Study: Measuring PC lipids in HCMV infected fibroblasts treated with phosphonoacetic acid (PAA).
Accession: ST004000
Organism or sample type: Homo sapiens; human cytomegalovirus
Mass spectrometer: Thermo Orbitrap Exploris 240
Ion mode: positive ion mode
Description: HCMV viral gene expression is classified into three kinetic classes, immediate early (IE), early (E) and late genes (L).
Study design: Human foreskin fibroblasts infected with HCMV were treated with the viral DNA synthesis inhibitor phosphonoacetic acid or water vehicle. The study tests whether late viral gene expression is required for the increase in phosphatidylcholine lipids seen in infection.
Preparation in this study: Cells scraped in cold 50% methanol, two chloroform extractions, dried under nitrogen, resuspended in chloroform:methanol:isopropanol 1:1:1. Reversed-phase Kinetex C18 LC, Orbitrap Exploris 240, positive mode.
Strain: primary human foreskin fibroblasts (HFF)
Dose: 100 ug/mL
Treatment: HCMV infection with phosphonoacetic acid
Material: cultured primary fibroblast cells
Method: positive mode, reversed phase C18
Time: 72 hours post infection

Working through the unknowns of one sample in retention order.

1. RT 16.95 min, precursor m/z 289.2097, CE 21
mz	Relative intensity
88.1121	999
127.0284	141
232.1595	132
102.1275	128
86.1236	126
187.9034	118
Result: No confident formula. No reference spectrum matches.

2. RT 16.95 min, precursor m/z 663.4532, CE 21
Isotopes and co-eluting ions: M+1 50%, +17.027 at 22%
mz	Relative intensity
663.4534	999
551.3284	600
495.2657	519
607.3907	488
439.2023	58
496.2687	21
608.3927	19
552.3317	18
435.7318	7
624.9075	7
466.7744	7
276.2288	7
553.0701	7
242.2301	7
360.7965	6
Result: Likely Tris(2,4-di-tert-butylphenyl)phosphate, CC(C)(C)c1ccc(OP(=O)(Oc2ccc(C(C)(C)C)cc2C(C)(C)C)Oc2ccc(C(C)(C)C)cc2C(C)(C)C)c(C(C)(C)C)c1 (C42H63O4P, [M+H]+). (p = 0.81).
Ranked candidates for C42H63O4P [M+H]+: 0.81 Tris(2,4-di-tert-butylphenyl)phosphate, CC(C)(C)c1ccc(OP(=O)(Oc2ccc(C(C)(C)C)cc2C(C)(C)C)Oc2ccc(C(C)(C)C)cc2C(C)(C)C)c(C(C)(C)C)c1; 0.19 not listed
Annotated peaks: 439.2023 C26H32O4P+; 495.2657 C30H40O4P+; 551.3284 C34H48O4P+; 607.3907 C38H56O4P+; 663.4534 precursor

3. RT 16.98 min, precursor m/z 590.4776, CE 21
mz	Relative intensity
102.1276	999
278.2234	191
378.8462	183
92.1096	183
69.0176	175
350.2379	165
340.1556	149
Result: Candidate ion formulas, none certain: C36H64NO5+, score 0.32. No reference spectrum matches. The spectrum may be mixed.

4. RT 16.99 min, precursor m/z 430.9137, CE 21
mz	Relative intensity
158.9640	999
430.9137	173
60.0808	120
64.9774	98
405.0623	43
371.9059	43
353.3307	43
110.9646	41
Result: Likely inorganic or metal-containing ion. This scan alone may not settle the call. (p = 0.78)

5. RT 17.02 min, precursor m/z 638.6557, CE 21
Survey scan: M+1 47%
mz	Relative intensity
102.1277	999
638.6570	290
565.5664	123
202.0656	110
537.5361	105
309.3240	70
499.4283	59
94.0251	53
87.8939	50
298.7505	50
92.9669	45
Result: Candidate ion formulas, none certain: C40H84N3O2+, score 0.49. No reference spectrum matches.

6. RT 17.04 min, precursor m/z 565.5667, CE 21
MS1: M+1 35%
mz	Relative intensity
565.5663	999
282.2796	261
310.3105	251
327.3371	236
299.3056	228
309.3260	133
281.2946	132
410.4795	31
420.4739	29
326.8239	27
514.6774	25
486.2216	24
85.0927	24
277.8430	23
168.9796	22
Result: Likely N-[2-(hexadecanoylamino)ethyl]octadecanamide, CCCCCCCCCCCCCCCCCC(=O)NCCNC(=O)CCCCCCCCCCCCCCC or a close isomer (C36H72N2O2, [M+H]+). (p = 0.72).
Ranked candidates for C36H72N2O2 [M+H]+: 0.72 N-[2-(hexadecanoylamino)ethyl]octadecanamide, CCCCCCCCCCCCCCCCCC(=O)NCCNC(=O)CCCCCCCCCCCCCCC; 0.28 not listed
Annotated peaks: 281.2946 C18H37N2+; 282.2796 C18H36NO+; 299.3056 C18H39N2O+; 309.3260 C20H41N2+; 310.3105 C20H40NO+; 327.3371 C20H43N2O+; 565.5663 precursor

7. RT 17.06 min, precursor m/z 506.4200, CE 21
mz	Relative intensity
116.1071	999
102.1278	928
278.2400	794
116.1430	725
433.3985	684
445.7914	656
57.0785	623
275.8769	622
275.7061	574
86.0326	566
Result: Tentative composition C31H56NO4+. This scan alone may not settle the call. Much of the strong signal is not assigned to this ion. The spectrum may be mixed.

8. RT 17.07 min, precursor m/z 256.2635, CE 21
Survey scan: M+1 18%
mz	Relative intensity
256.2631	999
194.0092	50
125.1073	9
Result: Composition C16H34NO+; not identified further. May be an in-source fragment.

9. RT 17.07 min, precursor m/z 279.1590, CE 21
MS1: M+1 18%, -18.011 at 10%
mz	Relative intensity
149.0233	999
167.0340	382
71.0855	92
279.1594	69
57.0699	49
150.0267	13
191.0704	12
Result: Tentatively MEHP, CCCCC(CC)COC(=O)c1ccccc1C(=O)O (C16H22O4, [M+H]+). (p = 0.67).
Ranked candidates for C16H22O4 [M+H]+: 0.67 MEHP, CCCCC(CC)COC(=O)c1ccccc1C(=O)O; 0.04 Octyl hydrogen phthalate, CCCCCCCCOC(=O)c1ccccc1C(=O)O; 0.29 not listed
Annotated peaks: 57.0699 C4H9+; 71.0855 C5H11+; 149.0233 C8H5O3+; 167.0340 C8H7O4+; 279.1594 precursor

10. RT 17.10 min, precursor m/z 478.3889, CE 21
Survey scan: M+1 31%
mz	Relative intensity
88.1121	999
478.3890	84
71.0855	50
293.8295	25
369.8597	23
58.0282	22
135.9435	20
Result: Tentative composition C29H52NO4+. (p = 0.86).
Annotated peaks: 71.0855 C5H11+; 88.1121 C5H14N+; 478.3890 precursor

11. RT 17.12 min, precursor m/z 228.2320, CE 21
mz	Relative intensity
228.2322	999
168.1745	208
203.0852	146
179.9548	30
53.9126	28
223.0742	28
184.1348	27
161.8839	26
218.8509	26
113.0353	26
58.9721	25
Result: Tentative composition C14H30NO+.

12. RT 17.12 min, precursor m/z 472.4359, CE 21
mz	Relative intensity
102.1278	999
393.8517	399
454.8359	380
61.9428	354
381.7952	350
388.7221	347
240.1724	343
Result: Tentative composition C28H58NO4+. Much of the strong signal is not assigned to this ion.

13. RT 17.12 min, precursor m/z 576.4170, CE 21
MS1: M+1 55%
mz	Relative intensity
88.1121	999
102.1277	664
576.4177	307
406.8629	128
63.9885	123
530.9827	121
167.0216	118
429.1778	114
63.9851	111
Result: Candidate ion formulas, none certain: C34H59NO4P+, score 0.12. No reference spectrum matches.

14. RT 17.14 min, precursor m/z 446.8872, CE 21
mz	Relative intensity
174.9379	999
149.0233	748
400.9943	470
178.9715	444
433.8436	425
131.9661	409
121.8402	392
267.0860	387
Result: Likely inorganic or metal-containing ion. (p = 0.65)

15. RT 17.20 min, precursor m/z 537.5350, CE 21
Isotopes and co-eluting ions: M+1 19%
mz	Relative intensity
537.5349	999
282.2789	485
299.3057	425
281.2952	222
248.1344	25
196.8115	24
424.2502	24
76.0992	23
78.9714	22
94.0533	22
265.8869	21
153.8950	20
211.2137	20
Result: Likely N-[2-(hexadecanoylamino)ethyl]hexadecanamide, CCCCCCCCCCCCCCCC(=O)NCCNC(=O)CCCCCCCCCCCCCCC or a close isomer (C34H68N2O2, [M+H]+). Likely class: Fatty Acyls. (p = 0.71).
Ranked candidates for C34H68N2O2 [M+H]+: 0.71 N-[2-(hexadecanoylamino)ethyl]hexadecanamide, CCCCCCCCCCCCCCCC(=O)NCCNC(=O)CCCCCCCCCCCCCCC; 0.04 2-hexyl-N-[2-(2-hexyldecanoylamino)ethyl]decanamide, CCCCCCCCC(CCCCCC)C(=O)NCCNC(=O)C(CCCCCC)CCCCCCCC; 0.25 not listed
Annotated peaks: 281.2952 C18H37N2+; 282.2789 C18H36NO+; 299.3057 C18H39N2O+; 537.5349 precursor
